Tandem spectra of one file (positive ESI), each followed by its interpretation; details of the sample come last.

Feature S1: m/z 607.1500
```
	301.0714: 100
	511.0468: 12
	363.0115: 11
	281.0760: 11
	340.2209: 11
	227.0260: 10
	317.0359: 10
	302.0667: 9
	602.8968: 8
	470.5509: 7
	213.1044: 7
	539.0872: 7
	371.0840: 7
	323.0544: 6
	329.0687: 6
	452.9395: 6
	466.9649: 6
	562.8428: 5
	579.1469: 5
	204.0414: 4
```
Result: Unassigned. Observed at 2.6 min.

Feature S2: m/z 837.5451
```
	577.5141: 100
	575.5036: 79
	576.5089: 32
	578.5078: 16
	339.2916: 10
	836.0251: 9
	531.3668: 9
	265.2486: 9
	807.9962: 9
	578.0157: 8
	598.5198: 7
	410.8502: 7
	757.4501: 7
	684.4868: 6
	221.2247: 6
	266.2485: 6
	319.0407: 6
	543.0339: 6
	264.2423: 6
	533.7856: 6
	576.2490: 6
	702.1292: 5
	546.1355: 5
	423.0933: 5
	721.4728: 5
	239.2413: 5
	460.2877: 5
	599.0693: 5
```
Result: Tentative composition C43H82O13P+. This scan alone may not settle the call. Observed at 7.6 min.
Annotated peaks: 319.0407 C8H16O11P+; 531.3668 C25H56O9P+; 575.5036 C37H67O4+; 578.5078 C40H66O2+•

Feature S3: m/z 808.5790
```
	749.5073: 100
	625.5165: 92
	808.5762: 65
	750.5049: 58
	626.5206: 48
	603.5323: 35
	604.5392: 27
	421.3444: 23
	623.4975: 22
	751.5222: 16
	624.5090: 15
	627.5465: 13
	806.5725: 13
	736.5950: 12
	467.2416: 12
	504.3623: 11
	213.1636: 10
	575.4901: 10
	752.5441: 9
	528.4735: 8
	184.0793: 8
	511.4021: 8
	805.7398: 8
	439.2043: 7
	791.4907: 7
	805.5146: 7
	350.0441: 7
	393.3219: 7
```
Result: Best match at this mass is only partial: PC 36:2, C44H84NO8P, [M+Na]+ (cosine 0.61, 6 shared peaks). Mass differences fit C3H9N to 749.5073. Observed at 10.2 min.

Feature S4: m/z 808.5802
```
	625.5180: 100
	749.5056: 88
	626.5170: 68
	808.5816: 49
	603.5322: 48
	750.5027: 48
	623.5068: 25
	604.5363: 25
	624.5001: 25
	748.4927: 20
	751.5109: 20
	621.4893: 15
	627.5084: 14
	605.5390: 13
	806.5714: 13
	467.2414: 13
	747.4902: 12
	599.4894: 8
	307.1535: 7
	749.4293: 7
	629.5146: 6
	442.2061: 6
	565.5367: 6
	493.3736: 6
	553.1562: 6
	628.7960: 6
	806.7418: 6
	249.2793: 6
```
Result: Tentative composition C44H84NNaO8P+. Likely class: Glycerophospholipids. Observed at 9.7 min.
Annotated peaks: 307.1535 C17H23O5+; 467.2414 C22H39NNaO6P+•; 621.4893 C41H65O4+ (loss of C3H19NNaO4P); 629.5146 C40H69O5+ (loss of C4H15NNaO3P); 749.5056 C41H75NaO8P+ (loss of C3H9N); 750.5027 C40H74NNaO8P+ (loss of C4H10); 808.5816 C44H84NNaO8P+ precursor
Candidates for C44H84NO8P [M+Na]+, with the chance of each: CCCCCCCCC=CCCCCCCCC(=O)OCC(COC(=O)CCCCCCCC=CCCCCCCCC)OP(=O)([O-])OCC[N+](C)(C)C: 0.07; something else: 0.93

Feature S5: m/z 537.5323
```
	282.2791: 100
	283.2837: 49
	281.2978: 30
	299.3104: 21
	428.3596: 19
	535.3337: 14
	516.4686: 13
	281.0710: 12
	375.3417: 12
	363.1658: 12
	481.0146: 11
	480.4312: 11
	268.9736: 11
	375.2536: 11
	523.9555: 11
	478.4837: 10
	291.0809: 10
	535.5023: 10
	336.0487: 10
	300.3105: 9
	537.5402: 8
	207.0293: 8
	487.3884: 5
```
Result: Tentative composition C34H69N2O2+. This scan alone may not settle the call. Much of the strong signal is not assigned to this ion. Observed at 10.3 min.

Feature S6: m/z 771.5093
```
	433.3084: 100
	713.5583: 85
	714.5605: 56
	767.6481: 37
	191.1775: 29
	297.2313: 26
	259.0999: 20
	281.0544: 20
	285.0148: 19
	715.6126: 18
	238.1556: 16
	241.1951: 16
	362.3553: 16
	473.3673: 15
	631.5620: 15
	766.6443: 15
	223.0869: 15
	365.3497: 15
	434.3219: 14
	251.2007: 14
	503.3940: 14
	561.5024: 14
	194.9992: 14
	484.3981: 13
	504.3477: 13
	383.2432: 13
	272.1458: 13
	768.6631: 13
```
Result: Tentative composition C40H77NaO10P+. This scan alone may not settle the call. Observed at 10.4 min.

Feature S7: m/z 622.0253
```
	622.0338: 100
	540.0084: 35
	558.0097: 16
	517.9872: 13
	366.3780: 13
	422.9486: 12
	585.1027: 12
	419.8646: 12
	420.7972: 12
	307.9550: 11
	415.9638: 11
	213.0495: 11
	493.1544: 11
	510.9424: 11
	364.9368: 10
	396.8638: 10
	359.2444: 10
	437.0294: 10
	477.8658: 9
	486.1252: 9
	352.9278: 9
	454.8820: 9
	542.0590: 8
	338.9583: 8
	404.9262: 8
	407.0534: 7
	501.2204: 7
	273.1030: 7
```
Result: Mass differences fit CH2O2 + H2O to 558.0097, HPO3 to 542.0590. Observed at 13.9 min.

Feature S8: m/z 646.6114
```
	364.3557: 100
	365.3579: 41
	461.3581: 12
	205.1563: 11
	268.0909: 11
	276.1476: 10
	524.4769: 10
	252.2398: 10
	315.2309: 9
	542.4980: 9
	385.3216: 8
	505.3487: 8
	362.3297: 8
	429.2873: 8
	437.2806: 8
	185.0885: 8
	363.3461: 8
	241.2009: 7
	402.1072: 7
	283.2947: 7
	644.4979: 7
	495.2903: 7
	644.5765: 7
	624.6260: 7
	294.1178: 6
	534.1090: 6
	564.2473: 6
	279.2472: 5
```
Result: Tentative composition C42H80NO3+. Observed at 9.0 min.
Annotated peaks: 315.2309 C21H31O2+; 364.3557 C24H46NO+

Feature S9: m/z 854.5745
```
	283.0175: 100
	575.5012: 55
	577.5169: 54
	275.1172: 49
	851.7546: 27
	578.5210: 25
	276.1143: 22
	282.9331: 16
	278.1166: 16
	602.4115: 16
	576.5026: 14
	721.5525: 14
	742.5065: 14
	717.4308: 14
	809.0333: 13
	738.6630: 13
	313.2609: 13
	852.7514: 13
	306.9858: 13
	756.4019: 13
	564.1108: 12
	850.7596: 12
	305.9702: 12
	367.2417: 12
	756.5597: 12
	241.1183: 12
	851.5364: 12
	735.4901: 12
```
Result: Tentative composition C43H85NO13P+. Observed at 9.1 min.

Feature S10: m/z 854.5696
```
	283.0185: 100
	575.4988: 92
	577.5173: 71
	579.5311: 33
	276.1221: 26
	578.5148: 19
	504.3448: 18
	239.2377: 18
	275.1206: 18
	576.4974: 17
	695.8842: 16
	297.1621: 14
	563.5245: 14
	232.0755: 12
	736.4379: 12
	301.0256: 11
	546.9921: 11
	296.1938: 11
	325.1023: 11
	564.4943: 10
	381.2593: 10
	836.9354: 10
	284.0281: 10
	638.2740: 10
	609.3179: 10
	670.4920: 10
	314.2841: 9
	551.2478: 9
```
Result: Tentative composition C43H83NO13P+. What was isolated is the M+2 isotope of that ion. Observed at 8.3 min.

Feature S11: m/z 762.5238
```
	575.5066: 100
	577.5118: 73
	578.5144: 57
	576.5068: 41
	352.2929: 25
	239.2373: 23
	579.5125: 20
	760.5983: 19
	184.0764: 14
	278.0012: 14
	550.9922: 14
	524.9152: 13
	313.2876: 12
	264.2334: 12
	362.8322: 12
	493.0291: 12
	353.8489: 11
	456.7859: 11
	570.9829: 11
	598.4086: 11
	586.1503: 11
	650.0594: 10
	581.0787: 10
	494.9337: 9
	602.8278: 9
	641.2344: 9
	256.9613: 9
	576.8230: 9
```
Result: Tentative composition C40H77NO10P+. Observed at 5.2 min.

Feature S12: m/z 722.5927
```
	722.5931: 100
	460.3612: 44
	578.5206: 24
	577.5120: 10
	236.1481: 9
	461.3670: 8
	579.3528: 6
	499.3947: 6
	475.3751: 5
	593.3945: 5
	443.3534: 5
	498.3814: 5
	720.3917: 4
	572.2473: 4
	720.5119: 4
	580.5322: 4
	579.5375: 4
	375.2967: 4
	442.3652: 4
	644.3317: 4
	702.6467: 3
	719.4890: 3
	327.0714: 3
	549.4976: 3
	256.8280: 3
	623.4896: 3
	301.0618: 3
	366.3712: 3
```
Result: Tentative composition C43H80NO7+. Observed at 8.4 min.

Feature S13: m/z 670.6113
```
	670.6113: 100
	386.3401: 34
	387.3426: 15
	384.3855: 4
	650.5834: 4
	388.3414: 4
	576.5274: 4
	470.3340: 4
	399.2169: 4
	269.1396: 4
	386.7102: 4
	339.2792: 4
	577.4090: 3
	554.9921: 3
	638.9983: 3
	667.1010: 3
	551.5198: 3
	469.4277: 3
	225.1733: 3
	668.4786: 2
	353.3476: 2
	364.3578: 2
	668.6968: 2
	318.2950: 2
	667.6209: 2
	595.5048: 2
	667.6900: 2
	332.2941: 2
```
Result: Tentative composition C42H81NNaO3+. Another ion of the same compound would help confirm this. Observed at 11.3 min.

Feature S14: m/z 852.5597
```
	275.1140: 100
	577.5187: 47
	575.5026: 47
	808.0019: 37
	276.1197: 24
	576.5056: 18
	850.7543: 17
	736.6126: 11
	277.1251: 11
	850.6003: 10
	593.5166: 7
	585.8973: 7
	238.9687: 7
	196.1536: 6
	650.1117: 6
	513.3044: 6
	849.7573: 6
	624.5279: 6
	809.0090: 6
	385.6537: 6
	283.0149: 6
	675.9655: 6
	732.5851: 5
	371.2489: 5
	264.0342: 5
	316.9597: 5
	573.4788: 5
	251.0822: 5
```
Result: Tentative composition C43H83NO13P+. Observed at 8.7 min.
Annotated peaks: 251.0822 C13H16O3P+; 264.0342 C8H10NO9+; 275.1140 C15H17NO4+•; 283.0149 C15H8O4P+; 513.3044 C27H45O9+; 575.5026 C37H67O4+; 577.5187 C37H69O4+

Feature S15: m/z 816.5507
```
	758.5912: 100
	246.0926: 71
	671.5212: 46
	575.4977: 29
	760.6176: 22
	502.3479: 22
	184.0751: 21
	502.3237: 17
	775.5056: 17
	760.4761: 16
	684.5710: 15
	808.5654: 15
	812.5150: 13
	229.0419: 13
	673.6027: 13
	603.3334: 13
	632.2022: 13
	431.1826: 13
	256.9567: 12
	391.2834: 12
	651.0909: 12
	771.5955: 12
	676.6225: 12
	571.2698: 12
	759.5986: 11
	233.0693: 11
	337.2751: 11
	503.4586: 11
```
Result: Tentative composition C47H79NO8P+. This scan alone may not settle the call. Observed at 8.7 min.

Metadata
Acquired on: maXis
This injection: run type: standard; method: C18 reversed phase, ESI, maXis Q-TOF
Data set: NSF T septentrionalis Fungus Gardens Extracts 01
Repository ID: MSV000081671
